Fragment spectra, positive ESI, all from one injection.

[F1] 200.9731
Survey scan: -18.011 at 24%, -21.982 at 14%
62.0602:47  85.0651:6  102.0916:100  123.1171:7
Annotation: Reads as inorganic or metal-containing ion. A better scan would help confirm this. It comes off at 1.1 min. CE 30.

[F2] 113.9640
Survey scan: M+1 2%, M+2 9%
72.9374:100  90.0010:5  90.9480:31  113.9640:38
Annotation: Probably not a sample metabolite as such: iron adduct ion, FeC2H4NO+. It comes off at 1.1 min. CE 30.

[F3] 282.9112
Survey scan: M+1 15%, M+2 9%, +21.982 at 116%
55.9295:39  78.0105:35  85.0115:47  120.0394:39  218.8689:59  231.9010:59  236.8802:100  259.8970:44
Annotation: Reads as inorganic or metal-containing ion. It comes off at 1.1 min. CE 30.

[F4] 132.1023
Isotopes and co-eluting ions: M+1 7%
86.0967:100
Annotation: Tentatively Leucine, CC(C)CC(N)C(=O)O or a related isomer (C6H13NO2, [M+H]+). Likely class: Carboxylic acids and derivatives. It comes off at 1.1 min. CE 30.
Structure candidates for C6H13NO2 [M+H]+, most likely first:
- Leucine, CC(C)CC(N)C(=O)O 0.48
- Isoleucine, CCC(C)C(N)C(=O)O 0.09
- none of these 0.43

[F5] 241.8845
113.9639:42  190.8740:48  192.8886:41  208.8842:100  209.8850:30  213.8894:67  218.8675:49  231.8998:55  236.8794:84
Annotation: Reads as inorganic or metal-containing ion. It comes off at 1.1 min. CE 30.

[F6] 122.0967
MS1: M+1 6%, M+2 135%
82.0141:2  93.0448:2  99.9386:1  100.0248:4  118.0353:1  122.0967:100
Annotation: Ion formula probably C8H12N+. It comes off at 1.1 min. CE 30.

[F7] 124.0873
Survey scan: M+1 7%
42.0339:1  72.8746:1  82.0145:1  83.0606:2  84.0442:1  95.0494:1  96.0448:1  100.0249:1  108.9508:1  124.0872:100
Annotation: Ion formula probably C6H10N3+. It comes off at 1.1 min. CE 30.

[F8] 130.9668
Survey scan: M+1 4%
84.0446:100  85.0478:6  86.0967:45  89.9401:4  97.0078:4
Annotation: Probably not a sample metabolite as such: iron adduct ion, FeC2H5NO2+. A better scan would help confirm this. It comes off at 1.1 min. CE 30.

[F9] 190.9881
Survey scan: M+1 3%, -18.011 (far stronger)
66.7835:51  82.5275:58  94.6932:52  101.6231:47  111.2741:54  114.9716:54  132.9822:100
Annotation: Reads as inorganic or metal-containing ion. A better scan would help confirm this. It comes off at 1.1 min. CE 30.

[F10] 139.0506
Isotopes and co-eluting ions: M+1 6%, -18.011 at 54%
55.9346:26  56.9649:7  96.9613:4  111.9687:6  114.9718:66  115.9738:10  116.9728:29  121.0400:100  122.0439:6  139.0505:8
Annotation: Likely formula C6H6N2O2 ([M+H]+, ion C6H7N2O2+). Some main peaks are unassigned, so the spectrum may be mixed. It comes off at 1.1 min. CE 30.

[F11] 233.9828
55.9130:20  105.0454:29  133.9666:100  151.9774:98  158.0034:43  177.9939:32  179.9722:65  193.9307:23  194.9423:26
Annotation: Reads as inorganic or metal-containing ion. It comes off at 1.1 min. CE 30.

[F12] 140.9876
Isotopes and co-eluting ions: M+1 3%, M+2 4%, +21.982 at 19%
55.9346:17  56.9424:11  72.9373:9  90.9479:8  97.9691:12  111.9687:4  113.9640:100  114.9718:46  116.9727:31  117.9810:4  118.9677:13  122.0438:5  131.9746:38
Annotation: Reads as inorganic or metal-containing ion. It comes off at 1.1 min. CE 30.

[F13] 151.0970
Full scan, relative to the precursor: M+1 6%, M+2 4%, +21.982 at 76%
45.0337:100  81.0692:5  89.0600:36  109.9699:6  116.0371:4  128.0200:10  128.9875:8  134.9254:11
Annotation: Likely Triethylene glycol, OCCOCCOCCO (C6H14O4, [M+H]+). Likely class: Organooxygen compounds. It comes off at 1.1 min. CE 30.
Structure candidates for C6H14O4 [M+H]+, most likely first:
- Triethylene glycol, OCCOCCOCCO 0.78
- none of these 0.22

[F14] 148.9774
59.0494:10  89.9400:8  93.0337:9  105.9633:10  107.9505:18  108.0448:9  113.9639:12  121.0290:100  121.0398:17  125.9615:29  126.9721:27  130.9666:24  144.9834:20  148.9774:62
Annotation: Probably not a sample metabolite as such: iron adduct ion, FeC3H6N2Na+. A better scan would help confirm this. The spectrum may be mixed. It comes off at 1.1 min. CE 30.

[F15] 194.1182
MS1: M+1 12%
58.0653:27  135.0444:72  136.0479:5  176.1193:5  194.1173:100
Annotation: [M]+ of C11H16NO2; best candidate, uncertain: (4-carboxyphenyl)methyl-trimethylazanium, C[N+](C)(C)Cc1ccc(C(=O)O)cc1. It comes off at 1.1 min. CE 30.
Structure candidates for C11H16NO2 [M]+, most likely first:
- (4-carboxyphenyl)methyl-trimethylazanium, C[N+](C)(C)Cc1ccc(C(=O)O)cc1 0.56
- (3-carboxyphenyl)methyl-trimethylazanium, C[N+](C)(C)Cc1cccc(C(=O)O)c1 0.06
- none of these 0.38

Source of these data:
Species: Chryseobacterium timonianum
Acquired on: Thermo Orbitrap Exploris 120
Material: sterilized milk culture
Method: positive ion mode
Strain: isolate C5
Group: psychrophile
Treatment: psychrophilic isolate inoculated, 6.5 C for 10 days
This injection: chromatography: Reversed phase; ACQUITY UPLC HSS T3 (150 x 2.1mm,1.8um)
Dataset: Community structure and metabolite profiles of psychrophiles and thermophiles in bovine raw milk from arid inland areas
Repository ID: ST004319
